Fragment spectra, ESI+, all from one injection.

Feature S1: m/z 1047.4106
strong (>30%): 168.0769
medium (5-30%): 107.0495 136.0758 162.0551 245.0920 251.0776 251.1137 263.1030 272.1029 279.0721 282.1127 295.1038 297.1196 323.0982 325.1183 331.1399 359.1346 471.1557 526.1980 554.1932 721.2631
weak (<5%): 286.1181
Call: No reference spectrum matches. No formula scored well. By mass alone: 168.0769 C7H10N3O2+, 136.0758 C8H10NO+, 107.0495 C7H7O+. RT = 1980 s

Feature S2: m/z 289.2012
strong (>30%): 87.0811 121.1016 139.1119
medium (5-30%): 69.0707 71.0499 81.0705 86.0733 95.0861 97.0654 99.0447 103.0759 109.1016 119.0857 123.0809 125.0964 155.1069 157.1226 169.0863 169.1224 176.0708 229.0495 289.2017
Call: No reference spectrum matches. No formula scored well. By mass alone: 169.1224 C10H17O2+, 157.1226 C9H17O2+, 139.1119 C9H15O+, 109.1016 C8H13+, 103.0759 C5H11O2+, 99.0447 C5H7O2+, 97.0654 C6H9O+, 95.0861 C7H11+. RT = 1954 s

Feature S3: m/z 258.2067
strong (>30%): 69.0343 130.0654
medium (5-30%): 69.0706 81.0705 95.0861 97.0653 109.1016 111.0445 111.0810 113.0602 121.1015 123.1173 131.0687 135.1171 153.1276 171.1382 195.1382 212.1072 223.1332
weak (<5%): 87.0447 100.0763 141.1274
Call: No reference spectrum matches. No formula scored well. By mass alone: 171.1382 C10H19O2+, 153.1276 C10H17O+, 123.1173 C9H15+, 113.0602 C6H9O2+, 111.0810 C7H11O+, 109.1016 C8H13+, 97.0653 C6H9O+, 95.0861 C7H11+. RT = 1996 s

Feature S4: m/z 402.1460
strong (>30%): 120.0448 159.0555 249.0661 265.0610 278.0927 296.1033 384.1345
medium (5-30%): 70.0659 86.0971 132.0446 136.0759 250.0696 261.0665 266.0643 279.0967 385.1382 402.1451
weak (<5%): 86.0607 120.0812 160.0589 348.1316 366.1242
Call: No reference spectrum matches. No formula scored well. By mass alone: 136.0759 C8H10NO+. RT = 1890 s

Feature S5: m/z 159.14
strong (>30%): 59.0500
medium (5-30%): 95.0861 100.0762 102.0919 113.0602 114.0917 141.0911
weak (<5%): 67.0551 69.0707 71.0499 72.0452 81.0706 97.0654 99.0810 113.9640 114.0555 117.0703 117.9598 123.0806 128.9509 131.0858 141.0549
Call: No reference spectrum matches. No formula scored well. RT = 1925 s

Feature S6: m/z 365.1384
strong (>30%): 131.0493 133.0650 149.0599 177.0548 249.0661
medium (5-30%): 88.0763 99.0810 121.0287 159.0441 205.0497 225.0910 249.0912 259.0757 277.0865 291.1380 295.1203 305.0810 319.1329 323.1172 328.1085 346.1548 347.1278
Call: Probably not a sample metabolite as such: calcium adduct ion, CaC13H27NO8+. Confidence 0.52. RT = 1935 s

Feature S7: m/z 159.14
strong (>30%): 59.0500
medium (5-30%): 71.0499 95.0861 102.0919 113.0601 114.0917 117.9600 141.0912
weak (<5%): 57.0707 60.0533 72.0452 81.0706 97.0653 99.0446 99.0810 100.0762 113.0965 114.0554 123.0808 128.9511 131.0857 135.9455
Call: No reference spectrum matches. No formula scored well. RT = 1948 s

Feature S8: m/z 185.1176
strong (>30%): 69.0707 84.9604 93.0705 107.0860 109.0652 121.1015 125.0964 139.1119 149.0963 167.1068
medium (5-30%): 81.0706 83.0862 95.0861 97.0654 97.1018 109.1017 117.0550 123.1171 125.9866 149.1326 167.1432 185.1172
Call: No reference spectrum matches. No formula scored well. By mass alone: 139.1119 C9H15O+, 125.0964 C8H13O+, 123.1171 C9H15+, 121.1015 C9H13+, 117.0550 C5H9O3+, 109.0652 C7H9O+, 107.0860 C8H11+, 93.0705 C7H9+. RT = 1835 s

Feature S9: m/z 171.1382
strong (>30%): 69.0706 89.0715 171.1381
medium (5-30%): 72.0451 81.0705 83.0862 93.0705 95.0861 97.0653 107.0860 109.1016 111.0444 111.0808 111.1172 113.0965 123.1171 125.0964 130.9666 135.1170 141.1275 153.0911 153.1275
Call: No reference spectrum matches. No formula scored well. By mass alone: 153.1275 C10H17O+, 141.1275 C9H17O+, 125.0964 C8H13O+, 113.0965 C7H13O+, 111.1172 C8H15+, 111.0808 C7H11O+, 109.1016 C8H13+, 95.0861 C7H11+. RT = 1945 s

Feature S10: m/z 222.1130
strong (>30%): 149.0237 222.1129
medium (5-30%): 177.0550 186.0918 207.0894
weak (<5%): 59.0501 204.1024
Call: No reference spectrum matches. No formula scored well. RT = 1906 s

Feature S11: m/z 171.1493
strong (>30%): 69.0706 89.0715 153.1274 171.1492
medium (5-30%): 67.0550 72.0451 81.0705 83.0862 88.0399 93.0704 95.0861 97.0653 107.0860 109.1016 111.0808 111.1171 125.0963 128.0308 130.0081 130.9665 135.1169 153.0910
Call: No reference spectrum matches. No formula scored well. By mass alone: 125.0963 C8H13O+, 111.1171 C8H15+, 111.0808 C7H11O+, 109.1016 C8H13+, 97.0653 C6H9O+, 95.0861 C7H11+, 89.0715 C3H9N2O+. RT = 1829 s

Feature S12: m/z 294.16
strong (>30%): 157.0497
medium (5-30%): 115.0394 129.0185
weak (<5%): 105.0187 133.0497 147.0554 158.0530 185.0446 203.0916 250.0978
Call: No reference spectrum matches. No formula scored well. By mass alone: 115.0394 C5H7O3+. RT = 2010 s

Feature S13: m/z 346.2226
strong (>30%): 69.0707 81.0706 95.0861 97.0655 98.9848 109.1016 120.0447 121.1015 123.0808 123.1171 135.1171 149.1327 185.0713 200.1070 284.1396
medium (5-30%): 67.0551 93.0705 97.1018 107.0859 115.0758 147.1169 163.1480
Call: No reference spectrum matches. No formula scored well. By mass alone: 149.1327 C11H17+, 135.1171 C10H15+, 123.1171 C9H15+, 123.0808 C8H11O+, 121.1015 C9H13+, 109.1016 C8H13+, 95.0861 C7H11+, 93.0705 C7H9+. RT = 1906 s

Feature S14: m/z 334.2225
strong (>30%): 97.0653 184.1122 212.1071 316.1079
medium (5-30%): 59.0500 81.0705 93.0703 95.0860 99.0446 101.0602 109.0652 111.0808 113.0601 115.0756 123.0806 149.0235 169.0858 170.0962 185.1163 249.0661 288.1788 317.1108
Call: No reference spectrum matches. No formula scored well. By mass alone: 123.0806 C8H11O+, 115.0756 C6H11O2+, 113.0601 C6H9O2+, 111.0808 C7H11O+, 101.0602 C5H9O2+, 99.0446 C5H7O2+, 97.0653 C6H9O+, 95.0860 C7H11+. RT = 1934 s

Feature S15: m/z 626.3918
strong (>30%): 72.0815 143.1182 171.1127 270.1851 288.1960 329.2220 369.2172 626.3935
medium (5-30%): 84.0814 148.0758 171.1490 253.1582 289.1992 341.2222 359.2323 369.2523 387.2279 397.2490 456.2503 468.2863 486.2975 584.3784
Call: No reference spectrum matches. No formula scored well. By mass alone: 171.1490 C9H19N2O+, 171.1127 C8H15N2O2+, 143.1182 C7H15N2O+, 84.0814 C5H10N+. Often a marker: 84.0814 (lysine or pipecolate immonium); isomers are possible. RT = 1830 s

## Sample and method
Organism or sample type: Aspergillus terreus
Instrument: Q Exactive
Data set: FAC-MS A terreus
Repository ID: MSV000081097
